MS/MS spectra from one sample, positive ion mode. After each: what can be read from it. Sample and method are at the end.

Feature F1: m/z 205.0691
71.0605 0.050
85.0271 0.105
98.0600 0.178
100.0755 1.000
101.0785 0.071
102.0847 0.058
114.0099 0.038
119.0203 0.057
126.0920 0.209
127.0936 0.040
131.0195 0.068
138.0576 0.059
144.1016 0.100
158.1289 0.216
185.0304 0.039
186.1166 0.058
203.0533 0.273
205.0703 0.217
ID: Best ion formula, uncertain: C6H14NaO6+. This scan alone may not settle the call. Some main peaks are unassigned, so the spectrum may be mixed. RT 15 s.

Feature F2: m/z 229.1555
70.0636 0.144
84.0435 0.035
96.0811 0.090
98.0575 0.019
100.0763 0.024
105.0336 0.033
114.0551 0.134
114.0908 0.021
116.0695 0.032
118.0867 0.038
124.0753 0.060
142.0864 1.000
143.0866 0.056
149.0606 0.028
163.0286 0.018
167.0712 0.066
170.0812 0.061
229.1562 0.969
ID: Tentatively Tmap, CC(C(=O)N1CCCC1C(=O)[O-])[N+](C)(C)C (C11H21N2O3, [M]+). RT 21 s.
Ranked candidates: Tmap, CC(C(=O)N1CCCC1C(=O)[O-])[N+](C)(C)C as [M]+ (0.66); C[N+](C)(C)CCC(=O)N1CCCC1C(=O)O as [M]+ (in silico) (0.03); something else (0.31)
Peak assignments: 229.1562 precursor; 170.0812 C8H12NO3+ loss of C3H9N; 142.0864 C7H12NO2+ loss of C4H9NO; 124.0753 C7H10NO+; 114.0551 C5H8NO2+; 96.0811 C6H10N+; 70.0636 C4H8N+

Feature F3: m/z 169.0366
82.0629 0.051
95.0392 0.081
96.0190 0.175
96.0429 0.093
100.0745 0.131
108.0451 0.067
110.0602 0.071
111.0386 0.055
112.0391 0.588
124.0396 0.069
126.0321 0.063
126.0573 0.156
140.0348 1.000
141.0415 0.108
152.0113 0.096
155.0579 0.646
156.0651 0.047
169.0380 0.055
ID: Tentatively Uric acid, O=c1[nH]c(=O)c2[nH]c(O)nc2[nH]1 (C5H4N4O3, [M+H]+). This scan alone may not settle the call. RT 23 s.
Ranked candidates for C5H4N4O3 [M+H]+: Uric acid, O=c1[nH]c(=O)c2[nH]c(O)nc2[nH]1 (0.54); 2,4-dihydro-1H-pyrazolo[4,3-d]pyrimidine-3,5,7-trione, O=c1[nH]c(=O)c2[nH][nH]c(=O)c2[nH]1 (0.03); something else (0.43)
Peak assignments: 141.0415 C4H5N4O2+ loss of CO; 96.0190 C3H2N3O+ loss of C2H3NO2

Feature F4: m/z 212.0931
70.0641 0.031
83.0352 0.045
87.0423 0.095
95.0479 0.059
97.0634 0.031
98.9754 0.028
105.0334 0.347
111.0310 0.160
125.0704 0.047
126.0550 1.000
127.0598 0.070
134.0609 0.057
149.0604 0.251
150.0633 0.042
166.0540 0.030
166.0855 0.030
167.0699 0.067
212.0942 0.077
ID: The ion is C10H14NO4+. This scan alone may not settle the call. RT 25 s.
Ranked candidates for C10H13NO4 [M+H]+: 4-(3-hydroxy-2-methyl-4-oxo-1-pyridinyl)butanoic acid, Cc1c(O)c(=O)ccn1CCCC(=O)O (0.24); something else (0.76)
Peak assignments: 212.0942 precursor; 167.0699 C9H11O3+ loss of CH3NO; 149.0604 C9H9O2+ loss of CH5NO2; 134.0609 C8H8NO+ loss of C2H6O3; 126.0550 C6H8NO2+ loss of C4H6O2; 105.0334 C7H5O+; 95.0479 C6H7O+; 87.0423 C4H7O2+

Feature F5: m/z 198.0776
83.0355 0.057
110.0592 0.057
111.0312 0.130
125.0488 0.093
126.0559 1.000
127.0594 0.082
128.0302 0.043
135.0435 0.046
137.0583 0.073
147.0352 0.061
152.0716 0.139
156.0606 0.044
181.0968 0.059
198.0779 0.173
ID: Best ion formula, uncertain: C9H12NO4+. RT 26 s.
Peak assignments: 198.0779 precursor; 152.0716 C8H10NO2+ loss of CH2O2; 137.0583 C8H9O2+ loss of CH3NO2; 135.0435 C8H7O2+ loss of CH5NO2; 126.0559 C6H8NO2+ loss of C3H4O2; 110.0592 C6H8NO+ loss of C3H4O3

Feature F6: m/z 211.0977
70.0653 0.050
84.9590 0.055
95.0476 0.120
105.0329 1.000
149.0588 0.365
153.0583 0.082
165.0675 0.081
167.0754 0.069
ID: [M+H]+ of C11H14O4, probably 2-(2-Hydroxyethoxy)ethyl benzoate, O=C(OCCOCCO)c1ccccc1. Likely class: Benzene and substituted derivatives. RT 32 s.
Ranked candidates for C11H14O4 [M+H]+: 2-(2-Hydroxyethoxy)ethyl benzoate, O=C(OCCOCCO)c1ccccc1 (0.72); something else (0.28)
Peak assignments: 149.0588 C9H9O2+ (*CCOC(=O)c1ccccc1); 105.0329 C7H5O+ benzoyl; 95.0476 C6H7O+

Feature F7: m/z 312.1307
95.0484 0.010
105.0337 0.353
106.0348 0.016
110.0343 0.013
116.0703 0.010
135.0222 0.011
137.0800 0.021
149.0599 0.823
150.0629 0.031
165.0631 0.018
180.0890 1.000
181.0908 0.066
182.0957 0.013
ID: Tentatively N2,N2-Dimethylguanosine, CN(C)c1nc2c(ncn2C2OC(CO)C(O)C2O)c(=O)[nH]1 (C12H17N5O5, [M+H]+). RT 39 s.
Ranked candidates for C12H17N5O5 [M+H]+: N2,N2-Dimethylguanosine, CN(C)c1nc2c(ncn2C2OC(CO)C(O)C2O)c(=O)[nH]1 (0.68); something else (0.32)
Peak assignments: 180.0890 C7H10N5O+; 149.0599 C9H9O2+; 105.0337 C7H5O+

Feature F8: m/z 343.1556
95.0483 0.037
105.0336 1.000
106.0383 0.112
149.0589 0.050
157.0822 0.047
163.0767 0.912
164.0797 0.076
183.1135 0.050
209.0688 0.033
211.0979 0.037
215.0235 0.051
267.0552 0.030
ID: Tentatively Di(propylene glycol) dibenzoate, CC(COCC(C)OC(=O)c1ccccc1)OC(=O)c1ccccc1 (C20H22O5, [M+H]+). RT 40 s.
Ranked candidates for C20H22O5 [M+H]+: Di(propylene glycol) dibenzoate, CC(COCC(C)OC(=O)c1ccccc1)OC(=O)c1ccccc1 (0.60); 2-(2-benzoyloxypropoxy)propyl benzoate, CC(COC(=O)c1ccccc1)OCC(C)OC(=O)c1ccccc1 (0.11); 3-(3-benzoyloxypropoxy)propyl benzoate, O=C(OCCCOCCCOC(=O)c1ccccc1)c1ccccc1 (0.10); 2-(1-benzoyloxypropan-2-yloxy)propyl benzoate, CC(COC(=O)c1ccccc1)OC(C)COC(=O)c1ccccc1 (0.09); something else (0.10)
Peak assignments: 163.0767 C10H11O2+; 149.0589 C9H9O2+; 105.0336 C7H5O+

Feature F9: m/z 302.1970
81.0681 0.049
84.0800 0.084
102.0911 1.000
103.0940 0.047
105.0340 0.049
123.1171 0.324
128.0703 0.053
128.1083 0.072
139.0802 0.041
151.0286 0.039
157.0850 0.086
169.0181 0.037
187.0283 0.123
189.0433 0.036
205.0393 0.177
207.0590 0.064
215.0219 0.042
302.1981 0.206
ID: Tentatively CC1(C)CC(OC(=O)CCC(=O)O)CC(C)(C)N1CCO (C15H27NO5, [M+H]+). RT 47 s.
Ranked candidates for C15H27NO5 [M+H]+: CC1(C)CC(OC(=O)CCC(=O)O)CC(C)(C)N1CCO (0.62); CC1(C)CC(O)CC(C)(C)N1CCOC(=O)CCC(=O)O (0.05); CCON1C(C)(C)CC(OC(=O)CCC(=O)O)CC1(C)C (0.04); CC(O)N1C(C)(C)CC(OC(=O)CCC(=O)O)CC1(C)C (0.03); something else (0.26)
Peak assignments: 302.1981 precursor; 157.0850 C8H13O3+; 128.1083 C7H14NO+; 128.0703 C6H10NO2+; 123.1171 C9H15+; 105.0340 C7H5O+; 102.0911 C5H12NO+; 84.0800 C5H10N+; 81.0681 C6H9+

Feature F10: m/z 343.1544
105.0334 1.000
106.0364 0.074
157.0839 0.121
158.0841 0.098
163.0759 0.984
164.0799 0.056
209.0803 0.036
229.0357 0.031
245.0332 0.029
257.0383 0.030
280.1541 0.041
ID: Tentatively Di(propylene glycol) dibenzoate, CC(COCC(C)OC(=O)c1ccccc1)OC(=O)c1ccccc1 (C20H22O5, [M+H]+). RT 51 s.
Ranked candidates for C20H22O5 [M+H]+: Di(propylene glycol) dibenzoate, CC(COCC(C)OC(=O)c1ccccc1)OC(=O)c1ccccc1 (0.60); 2-(2-benzoyloxypropoxy)propyl benzoate, CC(COC(=O)c1ccccc1)OCC(C)OC(=O)c1ccccc1 (0.11); 3-(3-benzoyloxypropoxy)propyl benzoate, O=C(OCCCOCCCOC(=O)c1ccccc1)c1ccccc1 (0.10); 2-(1-benzoyloxypropan-2-yloxy)propyl benzoate, CC(COC(=O)c1ccccc1)OC(C)COC(=O)c1ccccc1 (0.09); something else (0.10)
Peak assignments: 163.0759 C10H11O2+; 105.0334 C7H5O+

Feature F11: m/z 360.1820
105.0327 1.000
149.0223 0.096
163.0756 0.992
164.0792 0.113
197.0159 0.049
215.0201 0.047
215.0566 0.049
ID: Tentatively Di(propylene glycol) dibenzoate, CC(COCC(C)OC(=O)c1ccccc1)OC(=O)c1ccccc1 (C20H22O5, [M+NH4]+). RT 72 s.
Ranked candidates for C20H22O5 [M+NH4]+: Di(propylene glycol) dibenzoate, CC(COCC(C)OC(=O)c1ccccc1)OC(=O)c1ccccc1 (0.62); 2-(2-benzoyloxypropoxy)propyl benzoate, CC(COC(=O)c1ccccc1)OCC(C)OC(=O)c1ccccc1 (0.14); 2-(1-benzoyloxypropan-2-yloxy)propyl benzoate, CC(COC(=O)c1ccccc1)OC(C)COC(=O)c1ccccc1 (0.06); 3-(3-benzoyloxypropoxy)propyl benzoate, O=C(OCCCOCCCOC(=O)c1ccccc1)c1ccccc1 (0.04); something else (0.14)
Peak assignments: 163.0756 C10H11O2+; 149.0223 C8H5O3+; 105.0327 C7H5O+

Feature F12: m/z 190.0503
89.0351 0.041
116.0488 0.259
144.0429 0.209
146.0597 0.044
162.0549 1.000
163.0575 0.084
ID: [M+H]+ of C10H7NO3, probably Kynurenic acid, O=C(O)c1cc(=O)c2ccccc2[nH]1. RT 82 s.
Ranked candidates for C10H7NO3 [M+H]+: Kynurenic acid, O=C(O)c1cc(=O)c2ccccc2[nH]1 (0.80); 8-hydroxy-2-quinolinecarboxylic acid, O=C(O)c1ccc2cccc(O)c2n1 (0.05); something else (0.15)
Peak assignments: 162.0549 C9H8NO2+ loss of CO; 146.0597 C9H8NO+ loss of CO2; 144.0429 C9H6NO+ loss of CH2O2; 116.0488 C8H6N+ loss of C2H2O3

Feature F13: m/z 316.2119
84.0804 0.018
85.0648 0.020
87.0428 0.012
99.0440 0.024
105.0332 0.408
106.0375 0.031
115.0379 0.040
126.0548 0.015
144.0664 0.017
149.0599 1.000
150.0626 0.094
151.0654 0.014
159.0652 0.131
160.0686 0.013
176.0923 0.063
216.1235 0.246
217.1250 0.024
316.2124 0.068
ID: [M+H]+ of C16H29NO5; a weak lead is COC(=O)CCC(=O)OCCN1C(C)(C)CC(O)CC1(C)C or something close to it. This scan alone may not settle the call. RT 96 s.
Ranked candidates for C16H29NO5 [M+H]+: COC(=O)CCC(=O)OCCN1C(C)(C)CC(O)CC1(C)C (0.33); C=C(CC(=O)OC)OOCCN1C(C)(C)CC(O)CC1(C)C (0.06); COC(=O)CCC(=O)OCCN1C(C)(C)CCC(O)C1(C)C (0.04); something else (0.57)
Peak assignments: 316.2124 precursor; 216.1235 C10H18NO4+; 176.0923 C7H14NO4+; 159.0652 C7H11O4+; 149.0599 C9H9O2+; 105.0332 C7H5O+

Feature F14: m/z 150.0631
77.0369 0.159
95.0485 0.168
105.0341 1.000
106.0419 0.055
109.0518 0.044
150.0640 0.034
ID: The ion is C9H9O2+. The selected precursor is its M+1 isotope peak. RT 101 s.

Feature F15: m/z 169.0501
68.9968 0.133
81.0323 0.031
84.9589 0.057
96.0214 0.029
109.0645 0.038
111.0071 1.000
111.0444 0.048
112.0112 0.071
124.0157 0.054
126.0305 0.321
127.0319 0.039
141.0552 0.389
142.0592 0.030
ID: Tentatively 2,6-Dimethoxyquinone, COC1=CC(=O)C=C(OC)C1=O (C8H8O4, [M+H]+). RT 104 s.
Ranked candidates for C8H8O4 [M+H]+: 2,6-Dimethoxyquinone, COC1=CC(=O)C=C(OC)C1=O (0.60); 2,5-Dimethoxy-1,4-benzoquinone, COC1=CC(=O)C(OC)=CC1=O (0.14); 4,5-dimethoxycyclohexa-3,5-diene-1,2-dione, COC1=CC(=O)C(=O)C=C1OC (0.05); 3,5-dimethoxycyclohexa-3,5-diene-1,2-dione, COC1=CC(=O)C(=O)C(OC)=C1 (0.04); something else (0.17)
Peak assignments: 141.0552 C7H9O3+ loss of CO; 111.0444 C6H7O2+ loss of C2H2O2; 111.0071 C5H3O3+ loss of C3H6O; 68.9968 C3HO2+

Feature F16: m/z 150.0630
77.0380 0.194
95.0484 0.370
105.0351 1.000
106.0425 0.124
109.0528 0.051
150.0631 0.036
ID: The ion is C9H9O2+. The selected precursor is its M+1 isotope peak. RT 104 s.

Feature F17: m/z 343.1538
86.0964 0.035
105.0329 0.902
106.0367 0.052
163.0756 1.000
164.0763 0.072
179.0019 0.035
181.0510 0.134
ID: Tentatively Di(propylene glycol) dibenzoate, CC(COCC(C)OC(=O)c1ccccc1)OC(=O)c1ccccc1 (C20H22O5, [M+H]+). RT 112 s.
Ranked candidates for C20H22O5 [M+H]+: Di(propylene glycol) dibenzoate, CC(COCC(C)OC(=O)c1ccccc1)OC(=O)c1ccccc1 (0.60); 2-(2-benzoyloxypropoxy)propyl benzoate, CC(COC(=O)c1ccccc1)OCC(C)OC(=O)c1ccccc1 (0.11); 3-(3-benzoyloxypropoxy)propyl benzoate, O=C(OCCCOCCCOC(=O)c1ccccc1)c1ccccc1 (0.10); 2-(1-benzoyloxypropan-2-yloxy)propyl benzoate, CC(COC(=O)c1ccccc1)OC(C)COC(=O)c1ccccc1 (0.09); something else (0.10)
Peak assignments: 181.0510 C9H9O4+; 163.0756 C10H11O2+; 105.0329 C7H5O+

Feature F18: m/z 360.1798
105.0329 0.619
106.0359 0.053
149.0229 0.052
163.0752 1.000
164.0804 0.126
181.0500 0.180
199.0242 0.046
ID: Tentatively Di(propylene glycol) dibenzoate, CC(COCC(C)OC(=O)c1ccccc1)OC(=O)c1ccccc1 (C20H22O5, [M+NH4]+). Likely class: Benzene and substituted derivatives. RT 112 s.
Ranked candidates for C20H22O5 [M+NH4]+: Di(propylene glycol) dibenzoate, CC(COCC(C)OC(=O)c1ccccc1)OC(=O)c1ccccc1 (0.62); 2-(2-benzoyloxypropoxy)propyl benzoate, CC(COC(=O)c1ccccc1)OCC(C)OC(=O)c1ccccc1 (0.14); 2-(1-benzoyloxypropan-2-yloxy)propyl benzoate, CC(COC(=O)c1ccccc1)OC(C)COC(=O)c1ccccc1 (0.06); 3-(3-benzoyloxypropoxy)propyl benzoate, O=C(OCCCOCCCOC(=O)c1ccccc1)c1ccccc1 (0.04); something else (0.14)
Peak assignments: 181.0500 C9H9O4+; 163.0752 C10H11O2+; 149.0229 C8H5O3+; 105.0329 C7H5O+

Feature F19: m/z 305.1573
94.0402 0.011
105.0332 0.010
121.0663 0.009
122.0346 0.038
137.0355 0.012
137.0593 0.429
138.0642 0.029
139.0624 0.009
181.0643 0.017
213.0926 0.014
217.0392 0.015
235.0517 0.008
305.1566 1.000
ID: [M+Na]+ of C12H26O7, probably Hexaethylene glycol, OCCOCCOCCOCCOCCOCCO. Another ion of the same compound would help confirm this. RT 122 s.

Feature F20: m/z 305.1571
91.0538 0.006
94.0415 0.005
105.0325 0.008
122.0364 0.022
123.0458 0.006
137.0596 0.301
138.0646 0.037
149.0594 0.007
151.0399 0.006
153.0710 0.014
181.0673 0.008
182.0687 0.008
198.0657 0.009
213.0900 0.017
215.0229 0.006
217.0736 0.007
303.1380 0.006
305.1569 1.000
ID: [M+Na]+ of C12H26O7, probably Hexaethylene glycol, OCCOCCOCCOCCOCCOCCO. Another ion of the same compound would help confirm this. RT 123 s.
Peak assignments: 305.1569 precursor; 137.0596 C8H9O2+

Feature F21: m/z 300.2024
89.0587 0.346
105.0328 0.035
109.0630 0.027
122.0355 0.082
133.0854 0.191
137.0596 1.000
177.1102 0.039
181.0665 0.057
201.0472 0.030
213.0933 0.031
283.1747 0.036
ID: [M+NH4]+ of C12H26O7, probably Hexaethylene glycol, OCCOCCOCCOCCOCCOCCO. Likely class: Organooxygen compounds. RT 125 s.
Ranked candidates for C12H26O7 [M+NH4]+: Hexaethylene glycol, OCCOCCOCCOCCOCCOCCO (0.86); something else (0.14)
Peak assignments: 137.0596 C8H9O2+; 133.0854 C6H13O3+ (*CCOCCOCCO); 89.0587 C4H9O2+ (*CCOCCO)

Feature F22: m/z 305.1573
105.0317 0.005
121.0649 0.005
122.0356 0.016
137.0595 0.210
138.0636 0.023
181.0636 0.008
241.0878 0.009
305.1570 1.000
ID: [M+Na]+ of C12H26O7, probably Hexaethylene glycol, OCCOCCOCCOCCOCCOCCO. Another ion of the same compound would help confirm this. RT 128 s.
Peak assignments: 305.1570 precursor; 137.0595 C8H9O2+

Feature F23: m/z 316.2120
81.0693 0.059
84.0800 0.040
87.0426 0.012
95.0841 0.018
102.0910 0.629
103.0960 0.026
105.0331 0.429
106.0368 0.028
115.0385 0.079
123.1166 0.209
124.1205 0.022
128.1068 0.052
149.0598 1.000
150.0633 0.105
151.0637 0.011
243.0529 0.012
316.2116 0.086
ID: C16H30NO5+; most likely C16H29NO5 as [M+H]+. No structure assigned. This scan alone may not settle the call. RT 139 s.
Ranked candidates for C16H29NO5 [M+H]+: COC(=O)CCC(=O)OCCN1C(C)(C)CC(O)CC1(C)C (0.09); CC1(C)CC(OC(=O)CCCC(=O)O)CC(C)(C)N1CCO (in silico) (0.03); something else (0.88)
Peak assignments: 316.2116 precursor; 149.0598 C9H9O2+; 128.1068 C7H14NO+; 123.1166 C9H15+; 115.0385 C5H7O3+; 105.0331 C7H5O+; 102.0910 C5H12NO+; 81.0693 C6H9+

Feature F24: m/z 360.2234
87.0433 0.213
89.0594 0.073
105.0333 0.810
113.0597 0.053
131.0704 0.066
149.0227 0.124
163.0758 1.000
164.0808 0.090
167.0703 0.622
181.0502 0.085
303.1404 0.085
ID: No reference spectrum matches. No confident formula. Fragments with one fitting formula: 89.0594 C4H9O2+, 87.0433 C4H7O2+. RT 146 s.

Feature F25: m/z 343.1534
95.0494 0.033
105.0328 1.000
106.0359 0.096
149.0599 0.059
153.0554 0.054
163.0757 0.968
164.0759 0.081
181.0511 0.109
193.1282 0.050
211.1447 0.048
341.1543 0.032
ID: Tentatively Di(propylene glycol) dibenzoate, CC(COCC(C)OC(=O)c1ccccc1)OC(=O)c1ccccc1 (C20H22O5, [M+H]+). RT 147 s.
Ranked candidates for C20H22O5 [M+H]+: Di(propylene glycol) dibenzoate, CC(COCC(C)OC(=O)c1ccccc1)OC(=O)c1ccccc1 (0.60); 2-(2-benzoyloxypropoxy)propyl benzoate, CC(COC(=O)c1ccccc1)OCC(C)OC(=O)c1ccccc1 (0.11); 3-(3-benzoyloxypropoxy)propyl benzoate, O=C(OCCCOCCCOC(=O)c1ccccc1)c1ccccc1 (0.10); 2-(1-benzoyloxypropan-2-yloxy)propyl benzoate, CC(COC(=O)c1ccccc1)OC(C)COC(=O)c1ccccc1 (0.09); something else (0.10)
Peak assignments: 181.0511 C9H9O4+; 163.0757 C10H11O2+; 153.0554 C8H9O3+; 149.0599 C9H9O2+; 105.0328 C7H5O+

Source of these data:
Organism: Homo sapiens
Acquired on: maXis
Preparation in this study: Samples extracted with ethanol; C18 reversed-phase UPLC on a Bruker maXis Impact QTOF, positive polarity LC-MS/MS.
Material: feces
Clinical group: healthy late preterm infant
Method: C18 RP-UPLC maXis Impact positive mode
Tags: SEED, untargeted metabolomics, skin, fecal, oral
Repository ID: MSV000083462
